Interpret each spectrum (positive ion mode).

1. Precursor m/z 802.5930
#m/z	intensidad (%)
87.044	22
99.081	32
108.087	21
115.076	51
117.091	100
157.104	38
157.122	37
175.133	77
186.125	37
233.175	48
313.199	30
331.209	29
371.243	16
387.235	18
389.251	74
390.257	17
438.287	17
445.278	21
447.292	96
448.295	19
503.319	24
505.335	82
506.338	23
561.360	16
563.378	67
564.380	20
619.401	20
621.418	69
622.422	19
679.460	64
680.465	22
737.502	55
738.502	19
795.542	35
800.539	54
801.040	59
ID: Low-mass fragments fit 115.076 C6H11O2+, 87.044 C4H7O2+. It comes off at 9.9 min.

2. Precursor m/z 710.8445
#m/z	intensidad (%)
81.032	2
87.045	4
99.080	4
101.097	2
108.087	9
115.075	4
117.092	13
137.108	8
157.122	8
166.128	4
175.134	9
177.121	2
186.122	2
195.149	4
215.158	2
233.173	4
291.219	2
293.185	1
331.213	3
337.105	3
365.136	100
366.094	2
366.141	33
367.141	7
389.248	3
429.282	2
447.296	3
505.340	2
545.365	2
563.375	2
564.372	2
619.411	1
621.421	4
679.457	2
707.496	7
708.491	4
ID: Low-mass fragments fit 137.108 C8H13N2+, 117.092 C6H13O2+. It comes off at 9.9 min.

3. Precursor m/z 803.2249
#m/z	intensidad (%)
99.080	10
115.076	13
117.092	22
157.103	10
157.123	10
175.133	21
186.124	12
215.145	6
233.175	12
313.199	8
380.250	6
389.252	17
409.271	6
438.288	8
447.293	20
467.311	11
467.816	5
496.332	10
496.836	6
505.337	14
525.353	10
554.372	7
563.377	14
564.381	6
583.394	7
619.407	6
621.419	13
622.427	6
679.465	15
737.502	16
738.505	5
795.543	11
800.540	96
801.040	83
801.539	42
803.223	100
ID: Low-mass fragments fit 157.123 C9H17O2+, 117.092 C6H13O2+, 115.076 C6H11O2+. It comes off at 10.0 min.

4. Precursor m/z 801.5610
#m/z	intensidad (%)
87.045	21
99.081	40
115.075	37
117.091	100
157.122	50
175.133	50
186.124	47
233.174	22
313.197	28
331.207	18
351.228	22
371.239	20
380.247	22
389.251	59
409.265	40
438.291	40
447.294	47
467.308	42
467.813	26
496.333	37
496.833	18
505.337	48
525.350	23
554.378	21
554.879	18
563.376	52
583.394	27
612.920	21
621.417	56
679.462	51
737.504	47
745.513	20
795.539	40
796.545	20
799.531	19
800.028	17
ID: Low-mass fragments fit 99.081 C6H11O+, 87.045 C4H7O2+. It comes off at 10.0 min.

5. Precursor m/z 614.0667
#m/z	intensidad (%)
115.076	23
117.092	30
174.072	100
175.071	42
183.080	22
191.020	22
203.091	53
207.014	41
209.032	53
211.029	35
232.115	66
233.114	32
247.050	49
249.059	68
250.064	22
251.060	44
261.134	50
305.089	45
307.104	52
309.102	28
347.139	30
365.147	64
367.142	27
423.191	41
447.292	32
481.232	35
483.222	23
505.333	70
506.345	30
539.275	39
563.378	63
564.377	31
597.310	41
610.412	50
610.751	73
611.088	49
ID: Low-mass fragments fit 117.092 C6H13O2+, 115.076 C6H11O2+. It comes off at 10.6 min.

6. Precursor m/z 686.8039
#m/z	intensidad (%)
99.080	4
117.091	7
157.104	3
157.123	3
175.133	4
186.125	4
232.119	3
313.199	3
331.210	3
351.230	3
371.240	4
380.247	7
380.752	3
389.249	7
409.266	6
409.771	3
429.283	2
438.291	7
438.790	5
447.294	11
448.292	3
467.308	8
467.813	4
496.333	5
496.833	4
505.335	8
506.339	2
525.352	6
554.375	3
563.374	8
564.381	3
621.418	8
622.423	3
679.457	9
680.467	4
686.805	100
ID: Low-mass fragments fit 157.123 C9H17O2+. It comes off at 11.5 min.

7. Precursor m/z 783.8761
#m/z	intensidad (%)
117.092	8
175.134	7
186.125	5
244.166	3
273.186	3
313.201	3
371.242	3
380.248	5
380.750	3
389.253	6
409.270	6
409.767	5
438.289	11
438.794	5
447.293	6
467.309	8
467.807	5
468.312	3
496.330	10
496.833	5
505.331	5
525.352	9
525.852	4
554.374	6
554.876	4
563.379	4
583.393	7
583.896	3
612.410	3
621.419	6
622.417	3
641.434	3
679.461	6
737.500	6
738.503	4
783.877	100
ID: Low-mass fragments fit 117.092 C6H13O2+. It comes off at 11.7 min.

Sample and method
Organism: Homo sapiens
Acquired on: maXis
Study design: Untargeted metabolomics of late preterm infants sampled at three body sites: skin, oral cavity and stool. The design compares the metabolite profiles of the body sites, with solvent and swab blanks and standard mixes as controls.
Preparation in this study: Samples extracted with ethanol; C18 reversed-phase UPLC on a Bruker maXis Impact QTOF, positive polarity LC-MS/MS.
Clinical group: healthy late preterm infant
Material: oral cavity swab
Method: C18 RP-UPLC maXis Impact positive mode
Tags: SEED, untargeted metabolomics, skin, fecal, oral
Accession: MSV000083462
